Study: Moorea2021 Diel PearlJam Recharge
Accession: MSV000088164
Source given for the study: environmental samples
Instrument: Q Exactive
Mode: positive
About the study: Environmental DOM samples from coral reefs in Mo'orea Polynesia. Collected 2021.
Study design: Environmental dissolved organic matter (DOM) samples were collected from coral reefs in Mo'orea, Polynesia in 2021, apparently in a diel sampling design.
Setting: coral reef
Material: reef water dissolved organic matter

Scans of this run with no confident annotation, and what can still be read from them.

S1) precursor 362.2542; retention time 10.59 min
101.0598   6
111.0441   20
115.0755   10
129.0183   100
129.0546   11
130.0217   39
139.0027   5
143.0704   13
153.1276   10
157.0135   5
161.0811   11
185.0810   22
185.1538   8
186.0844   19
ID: Ion C18H36NO6+, likely [M+NH4]+ of C18H32O6; structure open. Class: Fatty Acyls. This scan alone may not settle the call. Estimated probability 0.79.
Fragment ions: 101.0598 = C5H9O2+; 111.0441 = C6H7O2+; 115.0755 = C6H11O2+; 129.0183 = C5H5O4+; 129.0546 = C6H9O3+; 143.0704 = C7H11O3+; 153.1276 = C10H17O+; 157.0135 = C6H5O5+; 161.0811 = C7H13O4+; 185.0810 = C9H13O4+; 185.1538 = C11H21O2+

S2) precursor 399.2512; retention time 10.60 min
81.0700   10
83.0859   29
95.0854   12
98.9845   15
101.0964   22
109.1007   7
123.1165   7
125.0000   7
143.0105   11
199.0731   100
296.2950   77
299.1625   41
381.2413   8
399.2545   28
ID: Likely Tri(butoxyethyl)phosphate, CCCCOCCOP(=O)(OCCOCCCC)OCCOCCCC (C18H39O7P, [M+H]+). Class: Organic phosphoric acids and derivatives. Estimated probability 0.89.
Possible structures for C18H39O7P [M+H]+ (probability): Tri(butoxyethyl)phosphate, CCCCOCCOP(=O)(OCCOCCCC)OCCOCCCC, p=89%; none of these, p=11%
Fragment ions: 81.0700 = C6H9+; 83.0859 = C6H11+; 95.0854 = C7H11+; 98.9845 = H4O4P+; 101.0964 = C6H13O+; 109.1007 = C8H13+; 123.1165 = C9H15+; 125.0000 = C2H6O4P+; 143.0105 = C2H8O5P+; 199.0731 = C6H16O5P+; 299.1625 = C12H28O6P+; 381.2413 = C18H38O6P+; 399.2545 = C18H40O7P+ (precursor)

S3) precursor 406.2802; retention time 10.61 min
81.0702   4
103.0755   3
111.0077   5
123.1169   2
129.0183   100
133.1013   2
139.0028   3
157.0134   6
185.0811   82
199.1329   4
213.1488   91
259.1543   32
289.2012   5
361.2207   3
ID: [M+NH4]+ of C20H36O7; a weak lead is CCCCCCOC(=O)C(O)(CC(=O)OCCCC)CC(=O)OCCCC or something close to it. Class: Carboxylic acids and derivatives. Estimated probability 0.53.
Possible structures for C20H36O7 [M+NH4]+ (probability): CCCCCCOC(=O)C(O)(CC(=O)OCCCC)CC(=O)OCCCC, p=18%; CCCCCCOC(=O)CC(O)(CC(=O)OCCCC)C(=O)OCCCC (in silico), p=4%; none of these, p=78%
Fragment ions: 81.0702 = C6H9+; 111.0077 = C5H3O3+; 129.0183 = C5H5O4+; 157.0134 = C6H5O5+; 185.0811 = C9H13O4+; 199.1329 = C11H19O3+; 213.1488 = C12H21O3+; 259.1543 = C13H23O5+; 289.2012 = C15H29O5+

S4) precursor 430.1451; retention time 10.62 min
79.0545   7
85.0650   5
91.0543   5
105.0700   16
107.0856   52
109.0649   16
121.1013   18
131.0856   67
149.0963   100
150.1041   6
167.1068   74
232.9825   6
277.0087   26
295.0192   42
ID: Low-mass fragments fit 149.0963 C10H13O+, 131.0856 C10H11+, 121.1013 C9H13+, 109.0649 C7H9O+, 107.0856 C8H11+, 105.0700 C8H9+, 85.0650 C5H9O+, 79.0545 C6H7+.

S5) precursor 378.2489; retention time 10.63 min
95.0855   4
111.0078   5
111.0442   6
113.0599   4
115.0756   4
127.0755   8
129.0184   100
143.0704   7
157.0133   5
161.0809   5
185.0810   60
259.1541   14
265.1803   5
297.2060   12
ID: Tentatively Tributyl citrate, CCCCOC(=O)CC(O)(CC(=O)OCCCC)C(=O)OCCCC (C18H32O7, [M+NH4]+). Class: Carboxylic acids and derivatives. Estimated probability 0.59.
Possible structures for C18H32O7 [M+NH4]+ (probability): Tributyl citrate, CCCCOC(=O)CC(O)(CC(=O)OCCCC)C(=O)OCCCC, p=59%; tris(2-methylpropyl) 2-hydroxypropane-1,2,3-tricarboxylate, CC(C)COC(=O)CC(O)(CC(=O)OCC(C)C)C(=O)OCC(C)C, p=10%; CCCCOC(=O)CC(O)(CC(=O)OCC(C)C)C(=O)OCC(C)C, p=4%; none of these, p=27%
Fragment ions: 111.0078 = C5H3O3+; 111.0442 = C6H7O2+; 113.0599 = C6H9O2+; 115.0756 = C6H11O2+; 127.0755 = C7H11O2+; 129.0184 = C5H5O4+; 143.0704 = C7H11O3+; 157.0133 = C6H5O5+; 161.0809 = C7H13O4+; 185.0810 = C9H13O4+; 259.1541 = C13H23O5+; 265.1803 = C16H25O3+; 297.2060 = C17H29O4+

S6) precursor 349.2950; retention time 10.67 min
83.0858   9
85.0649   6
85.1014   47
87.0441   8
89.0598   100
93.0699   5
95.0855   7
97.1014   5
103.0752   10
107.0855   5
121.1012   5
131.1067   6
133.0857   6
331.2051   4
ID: Ion C19H41O5+, likely [M+H]+ of C19H40O5; structure open. Class: Organooxygen compounds. Estimated probability 0.94.
Possible structures for C19H40O5 [M+H]+ (probability): CCCCCCCCCCOCCOCCOCCOCC(C)O (in silico), p=8%; CCCCCCCCCCOCC(C)OCCOCCOCCO (in silico), p=3%; CCCCCCCCCCOCCOCCOCCOCCCO (in silico), p=3%; none of these, p=86%
Fragment ions: 83.0858 = C6H11+; 85.0649 = C5H9O+; 85.1014 = C6H13+; 87.0441 = C4H7O2+; 93.0699 = C7H9+; 95.0855 = C7H11+; 97.1014 = C7H13+; 103.0752 = C5H11O2+; 107.0855 = C8H11+; 121.1012 = C9H13+; 131.1067 = C7H15O2+

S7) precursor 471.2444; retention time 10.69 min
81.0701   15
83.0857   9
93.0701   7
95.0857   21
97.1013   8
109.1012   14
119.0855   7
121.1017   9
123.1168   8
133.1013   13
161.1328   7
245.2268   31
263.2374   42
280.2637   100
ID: Tentative formulas, best first: C21H35N4O8+ (score 0.08, explains 100%). Low-mass fragments fit 161.1328 C12H17+, 133.1013 C10H13+, 123.1168 C9H15+, 121.1017 C9H13+, 119.0855 C9H11+, 109.1012 C8H13+, 97.1013 C7H13+, 95.0857 C7H11+, 93.0701 C7H9+, 83.0857 C6H11+, 81.0701 C6H9+.

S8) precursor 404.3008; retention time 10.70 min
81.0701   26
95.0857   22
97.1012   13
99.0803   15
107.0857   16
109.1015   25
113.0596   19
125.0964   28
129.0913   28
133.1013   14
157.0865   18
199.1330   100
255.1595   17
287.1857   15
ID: Ion C21H42NO6+, likely [M+NH4]+ of C21H38O6; structure open. Estimated probability 0.84.
Fragment ions: 81.0701 = C6H9+; 95.0857 = C7H11+; 97.1012 = C7H13+; 99.0803 = C6H11O+; 107.0857 = C8H11+; 109.1015 = C8H13+; 113.0596 = C6H9O2+; 125.0964 = C8H13O+; 129.0913 = C7H13O2+; 133.1013 = C10H13+; 157.0865 = C8H13O3+; 199.1330 = C11H19O3+; 287.1857 = C15H27O5+

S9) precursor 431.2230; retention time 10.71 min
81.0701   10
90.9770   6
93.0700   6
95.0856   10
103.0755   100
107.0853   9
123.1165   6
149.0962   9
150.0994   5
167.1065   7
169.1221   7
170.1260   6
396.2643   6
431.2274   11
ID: Tentative formulas, best first: C28H31O4+ (score 0.12, explains 68%). Low-mass fragments fit 169.1221 C10H17O2+, 149.0962 C10H13O+, 123.1165 C9H15+, 107.0853 C8H11+, 103.0755 C5H11O2+, 95.0856 C7H11+, 93.0700 C7H9+, 81.0701 C6H9+.

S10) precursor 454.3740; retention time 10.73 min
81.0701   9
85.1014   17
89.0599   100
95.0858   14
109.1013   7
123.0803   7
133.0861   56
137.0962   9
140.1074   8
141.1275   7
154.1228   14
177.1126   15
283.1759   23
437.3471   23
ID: [M+NH4]+ of C23H48O7; a weak lead is CCCCCCCCCCCOCCOCCOCCOCCOCCOCCO or something close to it. Class: Organooxygen compounds. Estimated probability 0.62.
Possible structures for C23H48O7 [M+NH4]+ (probability): CCCCCCCCCCCOCCOCCOCCOCCOCCOCCO, p=62%; none of these, p=38%
Fragment ions: 81.0701 = C6H9+; 85.1014 = C6H13+; 89.0599 = C4H9O2+; 95.0858 = C7H11+; 109.1013 = C8H13+; 123.0803 = C8H11O+; 133.0861 = C6H13O3+; 137.0962 = C9H13O+; 141.1275 = C9H17O+; 154.1228 = C9H16NO+; 177.1126 = C8H17O4+; 283.1759 = C12H27O7+; 437.3471 = C23H49O7+

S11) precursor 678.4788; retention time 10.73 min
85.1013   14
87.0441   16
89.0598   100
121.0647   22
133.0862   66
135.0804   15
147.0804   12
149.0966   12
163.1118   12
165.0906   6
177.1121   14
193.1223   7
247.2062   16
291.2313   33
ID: [M+NH4]+ of C35H64O11; a weak lead is CCCCCCCCCc1ccc(OCCOCCOCCOCCOCCOCCOCCOCCOCCOCCO)cc1 or something close to it. Estimated probability 0.52.
Possible structures for C35H64O11 [M+NH4]+ (probability): CCCCCCCCCc1ccc(OCCOCCOCCOCCOCCOCCOCCOCCOCCOCCO)cc1, p=17%; CCCCCCC(C)(C)c1ccc(OCCOCCOCCOCCOCCOCCOCCOCCOCCOCCO)cc1, p=14%; CC(C)CC(C)CC(C)c1ccc(OCCOCCOCCOCCOCCOCCOCCOCCOCCOCCO)cc1, p=6%; none of these, p=63%
Fragment ions: 85.1013 = C6H13+; 87.0441 = C4H7O2+; 89.0598 = C4H9O2+; 121.0647 = C8H9O+; 133.0862 = C6H13O3+; 135.0804 = C9H11O+; 147.0804 = C10H11O+; 149.0966 = C10H13O+; 163.1118 = C11H15O+; 165.0906 = C10H13O2+; 177.1121 = C8H17O4+; 193.1223 = C12H17O2+; 247.2062 = C17H27O+; 291.2313 = C19H31O2+

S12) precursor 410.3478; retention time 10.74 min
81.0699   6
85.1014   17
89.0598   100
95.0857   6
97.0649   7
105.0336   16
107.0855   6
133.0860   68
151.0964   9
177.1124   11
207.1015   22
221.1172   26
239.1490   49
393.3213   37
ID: [M+NH4]+ of C21H44O6; a weak lead is 2-[2-[2-[2-(2-undecoxyethoxy)ethoxy]ethoxy]ethoxy]ethanol, CCCCCCCCCCCOCCOCCOCCOCCOCCO or something close to it. Class: Organooxygen compounds. Estimated probability 0.63.
Possible structures for C21H44O6 [M+NH4]+ (probability): 2-[2-[2-[2-(2-undecoxyethoxy)ethoxy]ethoxy]ethoxy]ethanol, CCCCCCCCCCCOCCOCCOCCOCCOCCO, p=63%; CC(C)CCCCCCCCOCCOCCOCCOCCOCCO, p=5%; none of these, p=32%
Fragment ions: 81.0699 = C6H9+; 85.1014 = C6H13+; 95.0857 = C7H11+; 97.0649 = C6H9O+; 105.0336 = C7H5O+; 107.0855 = C8H11+; 151.0964 = C6H15O4+; 239.1490 = C10H23O6+; 393.3213 = C21H45O6+

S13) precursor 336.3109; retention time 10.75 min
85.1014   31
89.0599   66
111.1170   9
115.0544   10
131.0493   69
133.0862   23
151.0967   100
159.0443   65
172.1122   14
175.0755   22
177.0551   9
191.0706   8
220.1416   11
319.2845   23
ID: [M+NH4]+ of C18H38O4; probably Triethylene Glycol Monododecyl Ether, CCCCCCCCCCCCOCCOCCOCCO or a near isomer. Class: Organooxygen compounds. Estimated probability 0.74.
Possible structures for C18H38O4 [M+NH4]+ (probability): Triethylene Glycol Monododecyl Ether, CCCCCCCCCCCCOCCOCCOCCO, p=43%; none of these, p=57%
Fragment ions: 85.1014 = C6H13+; 111.1170 = C8H15+; 151.0967 = C6H15O4+; 319.2845 = C18H39O4+

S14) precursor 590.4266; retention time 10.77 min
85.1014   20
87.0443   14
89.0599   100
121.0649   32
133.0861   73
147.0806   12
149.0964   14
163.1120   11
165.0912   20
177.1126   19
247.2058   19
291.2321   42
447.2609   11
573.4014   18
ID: [M+NH4]+ of C31H56O9; a weak lead is CCCCCCCCCc1ccc(OCCOCCOCCOCCOCCOCCOCCOCCO)cc1 or something close to it. Class: Phenol ethers. Estimated probability 0.52.
Possible structures for C31H56O9 [M+NH4]+ (probability): CCCCCCCCCc1ccc(OCCOCCOCCOCCOCCOCCOCCOCCO)cc1, p=30%; CCCCCCC(C)(C)c1ccc(OCCOCCOCCOCCOCCOCCOCCOCCO)cc1, p=20%; none of these, p=50%
Fragment ions: 85.1014 = C6H13+; 87.0443 = C4H7O2+; 121.0649 = C8H9O+; 147.0806 = C10H11O+; 149.0964 = C10H13O+; 163.1120 = C11H15O+; 165.0912 = C10H13O2+; 247.2058 = C17H27O+; 291.2321 = C19H31O2+; 573.4014 = C31H57O9+

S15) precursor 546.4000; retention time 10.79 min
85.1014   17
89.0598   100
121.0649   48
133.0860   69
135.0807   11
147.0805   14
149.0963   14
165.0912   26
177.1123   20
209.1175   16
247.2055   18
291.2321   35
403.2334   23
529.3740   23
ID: [M+NH4]+ of C29H52O8; a weak lead is CCCCCCCCCc1ccc(OCCOCCOCCOCCOCCOCCOCCO)cc1 or something close to it. Class: Benzene and substituted derivatives. Estimated probability 0.52.
Possible structures for C29H52O8 [M+NH4]+ (probability): CCCCCCCCCc1ccc(OCCOCCOCCOCCOCCOCCOCCO)cc1, p=22%; CCCCCCC(C)(C)c1ccc(OCCOCCOCCOCCOCCOCCOCCO)cc1, p=18%; none of these, p=60%
Fragment ions: 85.1014 = C6H13+; 121.0649 = C8H9O+; 135.0807 = C9H11O+; 147.0805 = C10H11O+; 149.0963 = C10H13O+; 165.0912 = C10H13O2+; 209.1175 = C12H17O3+; 247.2055 = C17H27O+; 291.2321 = C19H31O2+; 403.2334 = C20H35O8+; 529.3740 = C29H53O8+

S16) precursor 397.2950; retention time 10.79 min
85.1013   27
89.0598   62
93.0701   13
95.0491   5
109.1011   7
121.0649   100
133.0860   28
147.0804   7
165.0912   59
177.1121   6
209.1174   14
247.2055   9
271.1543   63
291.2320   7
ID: [M+H]+ of C23H40O5; a weak lead is nonoxynol 4, CCCCCCCCCc1ccc(OCCOCCOCCOCCO)cc1 or something close to it. Estimated probability 0.51.
Possible structures for C23H40O5 [M+H]+ (probability): CCCCCCC(C)(C)c1ccc(OCCOCCOCCOCCO)cc1, p=25%; nonoxynol 4, CCCCCCCCCc1ccc(OCCOCCOCCOCCO)cc1, p=19%; none of these, p=56%
Fragment ions: 85.1013 = C6H13+; 93.0701 = C7H9+; 95.0491 = C6H7O+; 109.1011 = C8H13+; 121.0649 = C8H9O+; 147.0804 = C10H11O+; 165.0912 = C10H13O2+; 209.1174 = C12H17O3+; 247.2055 = C17H27O+; 271.1543 = C14H23O5+; 291.2320 = C19H31O2+

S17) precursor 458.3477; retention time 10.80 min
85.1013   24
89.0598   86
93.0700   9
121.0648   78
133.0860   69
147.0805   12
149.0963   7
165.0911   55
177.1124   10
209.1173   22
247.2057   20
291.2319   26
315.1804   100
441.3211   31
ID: [M+NH4]+ of C25H44O6; a weak lead is CCCCCCCCCc1ccc(OCCOCCOCCOCCOCCO)cc1 or something close to it. Class: Benzene and substituted derivatives. Estimated probability 0.51.
Possible structures for C25H44O6 [M+NH4]+ (probability): CCCCCCC(C)(C)c1ccc(OCCOCCOCCOCCOCCO)cc1, p=28%; CCCCCCCCCc1ccc(OCCOCCOCCOCCOCCO)cc1, p=14%; none of these, p=58%
Fragment ions: 85.1013 = C6H13+; 93.0700 = C7H9+; 121.0648 = C8H9O+; 147.0805 = C10H11O+; 149.0963 = C10H13O+; 165.0911 = C10H13O2+; 209.1173 = C12H17O3+; 247.2057 = C17H27O+; 315.1804 = C16H27O6+; 441.3211 = C25H45O6+

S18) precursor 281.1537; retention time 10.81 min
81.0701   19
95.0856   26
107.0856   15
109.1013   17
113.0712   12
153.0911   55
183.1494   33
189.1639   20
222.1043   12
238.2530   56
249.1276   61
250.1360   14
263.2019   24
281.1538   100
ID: Precursor loses CH4O to 249.1276. Low-mass fragments fit 109.1013 C8H13+, 107.0856 C8H11+, 95.0856 C7H11+, 81.0701 C6H9+.

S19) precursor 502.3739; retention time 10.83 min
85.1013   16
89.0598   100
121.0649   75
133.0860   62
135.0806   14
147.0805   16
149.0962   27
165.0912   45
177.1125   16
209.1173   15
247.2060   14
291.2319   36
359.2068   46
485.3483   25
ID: [M+NH4]+ of C27H48O7; a weak lead is CCCCCCCCCc1ccc(OCCOCCOCCOCCOCCOCCO)cc1 or something close to it. Class: Benzene and substituted derivatives. Estimated probability 0.51.
Possible structures for C27H48O7 [M+NH4]+ (probability): CCCCCCC(C)(C)c1ccc(OCCOCCOCCOCCOCCOCCO)cc1, p=21%; CCCCCCCCCc1ccc(OCCOCCOCCOCCOCCOCCO)cc1, p=14%; none of these, p=65%
Fragment ions: 85.1013 = C6H13+; 121.0649 = C8H9O+; 135.0806 = C9H11O+; 147.0805 = C10H11O+; 149.0962 = C10H13O+; 165.0912 = C10H13O2+; 209.1173 = C12H17O3+; 247.2060 = C17H27O+; 359.2068 = C18H31O7+; 485.3483 = C27H49O7+

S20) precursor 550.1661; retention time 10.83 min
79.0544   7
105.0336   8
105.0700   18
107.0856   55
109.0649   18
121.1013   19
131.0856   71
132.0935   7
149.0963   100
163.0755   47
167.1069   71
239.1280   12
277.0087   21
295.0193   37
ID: Tentative formulas, best first: C20H34NNaO13P+ (score 0.22, explains 100%). Low-mass fragments fit 167.1069 C10H15O2+, 149.0963 C10H13O+, 131.0856 C10H11+, 121.1013 C9H13+, 109.0649 C7H9O+, 107.0856 C8H11+, 105.0700 C8H9+, 79.0544 C6H7+.

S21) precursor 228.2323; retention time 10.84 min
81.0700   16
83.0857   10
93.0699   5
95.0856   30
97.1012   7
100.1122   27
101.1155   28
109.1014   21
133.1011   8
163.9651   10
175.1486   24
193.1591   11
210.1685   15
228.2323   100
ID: Ion C14H30NO+, likely [M+H]+ of C14H29NO; structure open.

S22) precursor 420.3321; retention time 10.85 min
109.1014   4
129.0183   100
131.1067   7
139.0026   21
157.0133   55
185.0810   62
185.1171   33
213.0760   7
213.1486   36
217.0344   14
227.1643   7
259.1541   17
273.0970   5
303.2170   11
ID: [M+NH4]+ of C22H42O6; a weak lead is Bis(2-butoxyethyl) decanedioate, CCCCOCCOC(=O)CCCCCCCCC(=O)OCCOCCCC or something close to it. This scan alone may not settle the call. Estimated probability 0.51.
Fragment ions: 109.1014 = C8H13+; 129.0183 = C5H5O4+; 131.1067 = C7H15O2+; 185.0810 = C9H13O4+; 185.1171 = C10H17O3+; 213.1486 = C12H21O3+; 227.1643 = C13H23O3+; 303.2170 = C16H31O5+

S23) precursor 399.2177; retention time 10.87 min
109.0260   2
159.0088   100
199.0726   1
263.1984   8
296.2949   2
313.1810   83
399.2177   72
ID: Ion formula probably C19H36NaO5S+. Estimated probability 0.71.
Fragment ions: 263.1984 = C15H28NaO2+; 313.1810 = C15H30NaO3S+; 399.2177 = C19H36NaO5S+ (precursor)

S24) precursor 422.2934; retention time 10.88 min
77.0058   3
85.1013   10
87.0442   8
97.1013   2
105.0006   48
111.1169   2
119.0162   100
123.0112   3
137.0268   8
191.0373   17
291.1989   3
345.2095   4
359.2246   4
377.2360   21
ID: Tentative formulas, best first: C21H44NO5S+ (score 0.70, explains 100%). Assuming C21H44NO5S+: fragments: 377.2360 C19H37O5S+, 191.0373 C7H11O4S+, 137.0268 C4H9O3S+, 119.0162 C4H7O2S+, 105.0006 C3H5O2S+, 87.0442 C4H7O2+, 85.1013 C6H13+. Precursor loses C2H7N to 377.2360.

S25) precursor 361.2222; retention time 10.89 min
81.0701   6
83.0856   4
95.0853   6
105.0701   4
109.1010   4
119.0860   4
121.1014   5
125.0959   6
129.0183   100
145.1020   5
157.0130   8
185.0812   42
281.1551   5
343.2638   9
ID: [M+H]+ of C18H32O7; probably Tributyl citrate, CCCCOC(=O)CC(O)(CC(=O)OCCCC)C(=O)OCCCC or a near isomer. Class: Carboxylic acids and derivatives. Estimated probability 0.81.
Possible structures for C18H32O7 [M+H]+ (probability): Tributyl citrate, CCCCOC(=O)CC(O)(CC(=O)OCCCC)C(=O)OCCCC, p=44%; tris(2-methylpropyl) 2-hydroxypropane-1,2,3-tricarboxylate, CC(C)COC(=O)CC(O)(CC(=O)OCC(C)C)C(=O)OCC(C)C, p=11%; 5-hexoxy-3-hexoxycarbonyl-3-hydroxy-5-oxopentanoic acid, CCCCCCOC(=O)CC(O)(CC(=O)O)C(=O)OCCCCCC, p=7%; CCCCCCOC(=O)CC(O)(CC(=O)OCCCCCC)C(=O)O, p=6%; tributyl 1-hydroxypropane-1,2,3-tricarboxylate, CCCCOC(=O)CC(C(=O)OCCCC)C(O)C(=O)OCCCC, p=5%; none of these, p=27%
Fragment ions: 81.0701 = C6H9+; 83.0856 = C6H11+; 95.0853 = C7H11+; 105.0701 = C8H9+; 109.1010 = C8H13+; 119.0860 = C9H11+; 121.1014 = C9H13+; 125.0959 = C8H13O+; 129.0183 = C5H5O4+; 145.1020 = C11H13+; 157.0130 = C6H5O5+; 185.0812 = C9H13O4+

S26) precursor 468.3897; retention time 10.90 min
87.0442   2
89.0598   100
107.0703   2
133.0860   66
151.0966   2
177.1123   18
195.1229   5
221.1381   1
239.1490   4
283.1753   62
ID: Ion C24H54NO7+, likely [M+NH4]+ of C24H50O7; structure open. Class: Organooxygen compounds. Estimated probability 0.84.
Possible structures for C24H50O7 [M+NH4]+ (probability): Hexaethylene glycol monododecyl ether, CCCCCCCCCCCCOCCOCCOCCOCCOCCOCCO, p=38%; CCCCCCCCCCC(C)OCCOCCOCCOCCOCCOCCO (in silico), p=5%; none of these, p=57%
Fragment ions: 195.1229 = C8H19O5+; 239.1490 = C10H23O6+; 283.1753 = C12H27O7+

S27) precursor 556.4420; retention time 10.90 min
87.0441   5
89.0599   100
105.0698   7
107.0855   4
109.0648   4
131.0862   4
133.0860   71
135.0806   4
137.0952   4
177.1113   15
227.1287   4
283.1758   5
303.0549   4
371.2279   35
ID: [M+NH4]+ of C28H58O9; probably Octaethylene glycol monododecyl ether, CCCCCCCCCCCCOCCOCCOCCOCCOCCOCCOCCOCCO or a near isomer. Class: Organooxygen compounds. Estimated probability 0.73.
Possible structures for C28H58O9 [M+NH4]+ (probability): Octaethylene glycol monododecyl ether, CCCCCCCCCCCCOCCOCCOCCOCCOCCOCCOCCOCCO, p=73%; none of these, p=27%
Fragment ions: 87.0441 = C4H7O2+; 89.0599 = C4H9O2+; 105.0698 = C8H9+; 107.0855 = C8H11+; 109.0648 = C7H9O+; 131.0862 = C10H11+; 133.0860 = C6H13O3+; 283.1758 = C12H27O7+; 371.2279 = C16H35O9+

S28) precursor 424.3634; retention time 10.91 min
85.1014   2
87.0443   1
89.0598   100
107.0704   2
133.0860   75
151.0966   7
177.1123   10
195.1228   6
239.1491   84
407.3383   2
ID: [M+NH4]+ of C22H46O6; probably Laureth-5, CCCCCCCCCCCCOCCOCCOCCOCCOCCO or a near isomer. Class: Organooxygen compounds. Estimated probability 0.80.
Possible structures for C22H46O6 [M+NH4]+ (probability): Laureth-5, CCCCCCCCCCCCOCCOCCOCCOCCOCCO, p=80%; none of these, p=20%
Fragment ions: 151.0966 = C6H15O4+; 195.1228 = C8H19O5+; 239.1491 = C10H23O6+

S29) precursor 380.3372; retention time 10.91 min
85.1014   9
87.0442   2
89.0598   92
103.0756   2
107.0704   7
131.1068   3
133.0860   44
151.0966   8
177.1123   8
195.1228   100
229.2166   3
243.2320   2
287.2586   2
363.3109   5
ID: [M+NH4]+ of C20H42O5; a weak lead is 3,6,9,12-Tetraoxatetracosan-1-ol, CCCCCCCCCCCCOCCOCCOCCOCCO or something close to it. Class: Organooxygen compounds. Estimated probability 0.68.
Possible structures for C20H42O5 [M+NH4]+ (probability): 3,6,9,12-Tetraoxatetracosan-1-ol, CCCCCCCCCCCCOCCOCCOCCOCCO, p=68%; 2-[2-[2-(2-dodecan-2-yloxyethoxy)ethoxy]ethoxy]ethanol, CCCCCCCCCCC(C)OCCOCCOCCOCCO, p=9%; 2-[2-[2-(2-dodecan-3-yloxyethoxy)ethoxy]ethoxy]ethanol, CCCCCCCCCC(CC)OCCOCCOCCOCCO, p=6%; none of these, p=17%
Fragment ions: 85.1014 = C6H13+; 107.0704 = C4H11O3+; 151.0966 = C6H15O4+; 195.1228 = C8H19O5+; 363.3109 = C20H43O5+
